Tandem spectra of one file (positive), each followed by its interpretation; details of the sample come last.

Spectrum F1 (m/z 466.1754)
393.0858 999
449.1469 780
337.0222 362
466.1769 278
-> Formula candidates: C25H28ClF3NO2+ 0.17. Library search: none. Eluted at 0.5 min.

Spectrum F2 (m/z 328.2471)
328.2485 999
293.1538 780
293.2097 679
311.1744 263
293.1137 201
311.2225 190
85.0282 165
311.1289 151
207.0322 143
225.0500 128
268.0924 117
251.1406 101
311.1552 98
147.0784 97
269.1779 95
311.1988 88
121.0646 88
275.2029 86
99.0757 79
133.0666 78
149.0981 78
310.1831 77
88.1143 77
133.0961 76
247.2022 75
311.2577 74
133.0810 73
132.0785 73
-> Ion formula probably C18H34NO4+. Eluted at 0.6 min.

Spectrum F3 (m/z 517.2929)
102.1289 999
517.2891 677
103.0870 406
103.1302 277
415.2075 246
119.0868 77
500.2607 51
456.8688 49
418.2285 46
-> Small ions: 103.0870 C4H11N2O+, 102.1289 C6H16N+. Formula: undetermined. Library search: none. Eluted at 0.7 min.

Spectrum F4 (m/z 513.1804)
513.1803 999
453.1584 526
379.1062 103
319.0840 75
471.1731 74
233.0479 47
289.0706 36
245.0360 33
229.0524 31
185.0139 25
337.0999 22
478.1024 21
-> Mass differences fit C2H2O to 471.1731, C2H4O2 to 453.1584. Formula: undetermined. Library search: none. Eluted at 0.8 min.

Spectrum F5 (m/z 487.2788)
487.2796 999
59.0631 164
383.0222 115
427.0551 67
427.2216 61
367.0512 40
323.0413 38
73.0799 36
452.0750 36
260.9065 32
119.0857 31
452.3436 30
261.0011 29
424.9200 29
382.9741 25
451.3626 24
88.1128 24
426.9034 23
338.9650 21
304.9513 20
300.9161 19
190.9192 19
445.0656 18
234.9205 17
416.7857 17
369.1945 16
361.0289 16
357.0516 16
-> Small ions: 119.0857 C9H11+, 88.1128 C5H14N+. Formula: undetermined. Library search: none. Eluted at 0.9 min.

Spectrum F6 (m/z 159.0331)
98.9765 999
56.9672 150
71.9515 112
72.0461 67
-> Likely inorganic or metal-containing ion. Eluted at 1.1 min.

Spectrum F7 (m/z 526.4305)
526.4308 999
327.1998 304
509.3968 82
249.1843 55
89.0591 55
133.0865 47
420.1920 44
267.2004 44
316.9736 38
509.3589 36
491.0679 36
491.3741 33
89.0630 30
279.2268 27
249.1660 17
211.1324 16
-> Ion formula probably C27H60NO8+. The call may need more than this one scan. Eluted at 1.2 min.
Fragment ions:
- 211.1324 = C12H19O3+
- 249.1843 = C16H25O2+
- 327.1998 = C14H31O8+
- 526.4308 = C27H60NO8+ precursor

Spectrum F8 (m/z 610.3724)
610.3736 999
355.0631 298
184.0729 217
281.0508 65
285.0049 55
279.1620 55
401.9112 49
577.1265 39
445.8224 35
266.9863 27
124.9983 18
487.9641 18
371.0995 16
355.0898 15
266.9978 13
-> Ion formula C29H57NO10P+; adduct and structure open. This scan alone may not settle the call. Eluted at 1.2 min.

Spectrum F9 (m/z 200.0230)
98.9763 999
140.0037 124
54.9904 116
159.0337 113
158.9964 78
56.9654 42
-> Likely calcium adduct ion: CaC6H10NO4+. Eluted at 1.3 min.

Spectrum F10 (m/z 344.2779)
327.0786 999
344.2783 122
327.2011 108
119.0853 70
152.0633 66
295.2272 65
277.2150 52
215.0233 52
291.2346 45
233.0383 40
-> Ion formula probably C19H38NO4+. The call may need more than this one scan. Much of the strong signal is not assigned to this ion. Eluted at 1.3 min.

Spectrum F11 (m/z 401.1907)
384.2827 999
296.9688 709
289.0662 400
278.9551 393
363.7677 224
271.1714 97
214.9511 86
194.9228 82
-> Ion formula probably C21H30NaO6+. This scan alone may not settle the call. Eluted at 1.3 min.

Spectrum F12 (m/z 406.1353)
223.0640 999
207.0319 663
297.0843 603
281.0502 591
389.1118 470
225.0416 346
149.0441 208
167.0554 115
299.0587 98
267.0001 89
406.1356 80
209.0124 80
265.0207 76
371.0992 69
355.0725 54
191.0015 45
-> Likely siloxane background ion. Eluted at 1.5 min.

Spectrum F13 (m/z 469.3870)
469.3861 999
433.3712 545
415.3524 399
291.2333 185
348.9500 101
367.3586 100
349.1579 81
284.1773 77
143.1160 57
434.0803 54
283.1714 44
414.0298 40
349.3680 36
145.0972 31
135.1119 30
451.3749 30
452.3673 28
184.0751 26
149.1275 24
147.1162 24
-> Ion formula probably C28H53O5+. This scan alone may not settle the call. Eluted at 1.6 min.

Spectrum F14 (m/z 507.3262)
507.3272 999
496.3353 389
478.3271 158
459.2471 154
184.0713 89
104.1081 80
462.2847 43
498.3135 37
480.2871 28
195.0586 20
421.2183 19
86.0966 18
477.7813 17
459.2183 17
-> Ion formula probably C27H48NaO7+. This ion alone may not settle the call. Eluted at 1.6 min.

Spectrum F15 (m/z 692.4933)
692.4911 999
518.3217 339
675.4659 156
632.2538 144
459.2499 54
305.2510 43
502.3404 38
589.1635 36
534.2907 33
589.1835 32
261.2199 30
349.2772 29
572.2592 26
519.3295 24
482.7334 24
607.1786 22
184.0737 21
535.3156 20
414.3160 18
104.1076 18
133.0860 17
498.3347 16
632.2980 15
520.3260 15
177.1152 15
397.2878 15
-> Mass differences fit NH3 to 675.4659. Small ions: 104.1076 C5H14NO+. Formula: undetermined. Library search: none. Eluted at 1.7 min.

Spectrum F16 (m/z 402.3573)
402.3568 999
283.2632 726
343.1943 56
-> Ion formula probably C23H48NO4+. Eluted at 1.9 min.
Fragment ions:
- 283.2632 = C18H35O2+
- 402.3568 = C23H48NO4+ precursor

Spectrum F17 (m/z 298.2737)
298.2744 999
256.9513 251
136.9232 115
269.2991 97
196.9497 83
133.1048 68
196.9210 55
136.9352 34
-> Ion formula C18H36NO2+; adduct and structure open. Eluted at 2.0 min.

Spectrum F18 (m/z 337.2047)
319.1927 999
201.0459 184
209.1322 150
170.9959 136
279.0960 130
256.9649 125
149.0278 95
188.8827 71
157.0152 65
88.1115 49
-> Formula candidates: C16H33O5S+ 0.13. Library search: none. Eluted at 2.0 min.

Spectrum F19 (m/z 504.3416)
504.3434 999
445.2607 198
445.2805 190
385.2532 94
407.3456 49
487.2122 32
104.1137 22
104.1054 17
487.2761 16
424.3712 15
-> Ion formula probably C24H52NNaO6P+. This scan alone may not settle the call. Eluted at 2.0 min.

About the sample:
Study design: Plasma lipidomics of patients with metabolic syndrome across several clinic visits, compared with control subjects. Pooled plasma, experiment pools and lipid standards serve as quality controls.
Run type: pooled QC
Title: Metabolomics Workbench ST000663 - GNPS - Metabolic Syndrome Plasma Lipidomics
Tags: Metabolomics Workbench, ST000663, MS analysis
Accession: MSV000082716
